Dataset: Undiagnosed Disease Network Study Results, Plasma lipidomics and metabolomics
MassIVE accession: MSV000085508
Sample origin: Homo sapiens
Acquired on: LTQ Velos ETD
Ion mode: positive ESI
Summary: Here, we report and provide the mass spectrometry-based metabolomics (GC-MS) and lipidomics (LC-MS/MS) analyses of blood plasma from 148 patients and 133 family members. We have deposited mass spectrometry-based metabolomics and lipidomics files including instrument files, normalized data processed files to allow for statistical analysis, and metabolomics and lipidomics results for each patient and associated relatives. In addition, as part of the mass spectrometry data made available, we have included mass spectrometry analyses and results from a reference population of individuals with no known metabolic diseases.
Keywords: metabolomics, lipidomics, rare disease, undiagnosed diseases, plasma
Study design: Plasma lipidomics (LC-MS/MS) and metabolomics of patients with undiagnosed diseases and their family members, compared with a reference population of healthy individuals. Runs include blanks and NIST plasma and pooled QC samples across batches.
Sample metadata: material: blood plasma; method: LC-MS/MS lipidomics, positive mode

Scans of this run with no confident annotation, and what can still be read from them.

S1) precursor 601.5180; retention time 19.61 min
601.5193 100 C39H69O4+ (precursor)
95.0853 49 C7H11+
109.1011 33 C8H13+
121.1012 28 C9H13+
135.1169 27 C10H15+
123.1169 20 C9H15+
265.2527 20 C18H33O+
263.2371 17 C18H31O+
97.1009 16 C7H13+
149.1325 15 C11H17+
107.0854 14 C8H11+
93.0696 12 C7H9+
137.1326 10 C10H17+
247.2422 9 C18H31+
Result: Likely formula C39H70O5 ([M+H-H2O]+, ion C39H69O4+).

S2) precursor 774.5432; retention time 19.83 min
390.2625 100 C23H36NO4+
385.2886 34 C29H37+
756.5513 15
184.0285 7
633.5193 4
390.9299 2
Result: Tentative composition C45H77NO7P+. A better scan would help confirm this.

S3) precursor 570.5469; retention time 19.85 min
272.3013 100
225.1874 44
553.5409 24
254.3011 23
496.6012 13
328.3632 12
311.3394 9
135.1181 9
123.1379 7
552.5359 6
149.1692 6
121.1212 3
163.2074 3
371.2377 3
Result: Tentative composition C35H72NO4+. A better scan would help confirm this. Some main peaks are unassigned, so the spectrum may be mixed.
